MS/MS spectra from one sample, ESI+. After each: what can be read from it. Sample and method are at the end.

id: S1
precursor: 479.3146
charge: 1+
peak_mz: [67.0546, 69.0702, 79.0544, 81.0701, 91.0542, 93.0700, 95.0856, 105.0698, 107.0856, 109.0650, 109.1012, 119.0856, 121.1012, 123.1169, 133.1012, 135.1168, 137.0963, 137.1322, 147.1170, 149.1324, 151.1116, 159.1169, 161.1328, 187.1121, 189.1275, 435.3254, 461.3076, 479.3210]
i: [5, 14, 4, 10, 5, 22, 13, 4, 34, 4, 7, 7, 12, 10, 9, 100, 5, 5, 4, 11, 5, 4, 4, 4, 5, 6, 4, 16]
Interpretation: Best ion formula, uncertain: C29H44NaO4+. Another ion of the same compound would help confirm this. (p = 0.63). Retention time: 432 s.

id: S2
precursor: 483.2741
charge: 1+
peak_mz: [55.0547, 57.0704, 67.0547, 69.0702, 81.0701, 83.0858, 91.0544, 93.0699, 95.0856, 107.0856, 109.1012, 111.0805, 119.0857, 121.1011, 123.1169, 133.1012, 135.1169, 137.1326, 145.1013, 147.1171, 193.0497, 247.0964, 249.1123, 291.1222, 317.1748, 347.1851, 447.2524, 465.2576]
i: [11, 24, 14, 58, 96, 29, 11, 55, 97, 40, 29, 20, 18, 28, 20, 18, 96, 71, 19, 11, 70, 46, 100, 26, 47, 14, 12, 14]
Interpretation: Neutral losses: 2 H2O to 447.2524. Candidate ion formulas, none certain: C29H39O6+ 0.89. Assuming C29H39O6+: main product ions: 249.1123 C14H17O4+, 137.1326 C10H17+, 95.0856 C7H11+, 81.0701 C6H9+. Retention time: 432 s.

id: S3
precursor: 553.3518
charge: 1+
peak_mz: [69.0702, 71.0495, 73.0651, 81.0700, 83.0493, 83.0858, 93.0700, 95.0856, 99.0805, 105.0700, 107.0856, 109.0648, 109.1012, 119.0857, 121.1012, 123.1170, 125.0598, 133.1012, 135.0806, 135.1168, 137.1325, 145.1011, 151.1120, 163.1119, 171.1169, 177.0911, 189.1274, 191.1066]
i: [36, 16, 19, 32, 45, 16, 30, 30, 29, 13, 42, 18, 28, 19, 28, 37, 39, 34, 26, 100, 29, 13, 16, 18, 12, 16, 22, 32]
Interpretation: Best ion formula, uncertain: C32H50NaO6+. Another ion of the same compound would help confirm this. (p = 0.54). Retention time: 439 s.

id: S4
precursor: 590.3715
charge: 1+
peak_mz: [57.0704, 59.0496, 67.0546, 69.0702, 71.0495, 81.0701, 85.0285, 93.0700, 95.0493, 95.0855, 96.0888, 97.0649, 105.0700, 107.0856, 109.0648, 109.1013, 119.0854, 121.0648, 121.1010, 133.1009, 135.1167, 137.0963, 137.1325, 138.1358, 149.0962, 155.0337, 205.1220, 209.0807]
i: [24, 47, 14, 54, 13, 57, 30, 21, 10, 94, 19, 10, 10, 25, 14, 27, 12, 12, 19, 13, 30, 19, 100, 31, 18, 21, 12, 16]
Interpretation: Low-mass fragments fit 137.1325 C10H17+, 95.0855 C7H11+, 81.0701 C6H9+. Retention time: 446 s.

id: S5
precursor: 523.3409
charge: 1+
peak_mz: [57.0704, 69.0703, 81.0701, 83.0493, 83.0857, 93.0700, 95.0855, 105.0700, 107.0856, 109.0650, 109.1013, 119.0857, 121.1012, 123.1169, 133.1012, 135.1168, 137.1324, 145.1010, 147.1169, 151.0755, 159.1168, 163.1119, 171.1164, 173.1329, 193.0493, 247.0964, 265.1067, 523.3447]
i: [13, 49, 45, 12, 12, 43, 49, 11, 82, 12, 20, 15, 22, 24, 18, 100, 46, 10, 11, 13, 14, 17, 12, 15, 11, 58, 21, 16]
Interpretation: Fragment formulas: 247.0964 C14H15O4+, 107.0856 C8H11+. Best ion formula, uncertain: C33H47O5+. (p = 0.65). Retention time: 446 s.

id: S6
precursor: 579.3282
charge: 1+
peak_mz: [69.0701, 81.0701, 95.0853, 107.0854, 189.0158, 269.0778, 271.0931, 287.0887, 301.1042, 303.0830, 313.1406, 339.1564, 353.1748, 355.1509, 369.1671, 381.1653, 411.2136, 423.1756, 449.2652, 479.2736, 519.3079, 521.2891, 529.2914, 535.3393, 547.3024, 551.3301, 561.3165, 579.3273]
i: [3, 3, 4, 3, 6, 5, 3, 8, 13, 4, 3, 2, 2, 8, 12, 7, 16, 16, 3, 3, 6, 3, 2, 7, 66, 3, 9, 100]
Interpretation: Neutral losses: H2O to 561.3165, CH4O to 547.3024, CO2 to 535.3393. Best ion formula, uncertain: C33H48NaO7+. A better scan would help confirm this. (p = 0.77). Retention time: 456 s.
Structure candidates for C33H48O7 [M+Na]+, most likely first: globostellatic acid B, COC(C=CC(C)(C)O)C(C)=CC=CC(C)=C1C(=O)CC2C1(C)CCC1C2(C)CCC(OC(C)=O)C1(C)C(=O)O, p=0.15; globostellatic acid C, COC(C=CC(C)=CC=CC(C)=C1C(=O)CC2C1(C)CCC1C2(C)CCC(OC(C)=O)C1(C)C(=O)O)C(C)(C)O, p=0.10; something else, p=0.75

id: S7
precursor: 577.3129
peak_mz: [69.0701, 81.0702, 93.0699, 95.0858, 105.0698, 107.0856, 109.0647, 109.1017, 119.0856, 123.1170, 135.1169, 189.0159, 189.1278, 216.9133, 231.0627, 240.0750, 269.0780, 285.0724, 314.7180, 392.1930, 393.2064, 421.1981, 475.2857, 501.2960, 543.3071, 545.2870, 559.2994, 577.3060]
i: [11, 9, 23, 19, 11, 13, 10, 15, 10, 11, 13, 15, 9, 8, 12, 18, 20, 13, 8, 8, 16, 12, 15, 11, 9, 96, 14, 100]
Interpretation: Neutral losses: CH4O to 545.2870. Low-mass fragments fit 109.1017 C8H13+, 95.0858 C7H11+, 93.0699 C7H9+. Retention time: 460 s.

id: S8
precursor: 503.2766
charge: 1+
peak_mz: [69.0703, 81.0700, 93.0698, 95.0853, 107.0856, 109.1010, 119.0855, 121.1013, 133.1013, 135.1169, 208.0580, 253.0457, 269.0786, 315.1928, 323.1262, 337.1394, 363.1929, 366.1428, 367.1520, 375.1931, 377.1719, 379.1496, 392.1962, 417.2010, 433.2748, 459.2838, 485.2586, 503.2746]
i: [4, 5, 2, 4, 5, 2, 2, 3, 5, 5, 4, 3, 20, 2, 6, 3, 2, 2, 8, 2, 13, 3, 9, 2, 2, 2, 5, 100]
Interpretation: Candidate ion formulas, none certain: C25H44O8P+ 0.54. The first would be C25H43O8P as [M+H]+. Assuming C25H44O8P+: fragment formulas: 377.1719 C17H30O7P+, 367.1520 C15H28O8P+, 323.1262 C13H24O7P+, 269.0786 C9H18O7P+, 107.0856 C8H11+, 81.0700 C6H9+. Retention time: 465 s.

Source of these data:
Source given for the study: environmental samples
MS platform: Q Exactive
Preparation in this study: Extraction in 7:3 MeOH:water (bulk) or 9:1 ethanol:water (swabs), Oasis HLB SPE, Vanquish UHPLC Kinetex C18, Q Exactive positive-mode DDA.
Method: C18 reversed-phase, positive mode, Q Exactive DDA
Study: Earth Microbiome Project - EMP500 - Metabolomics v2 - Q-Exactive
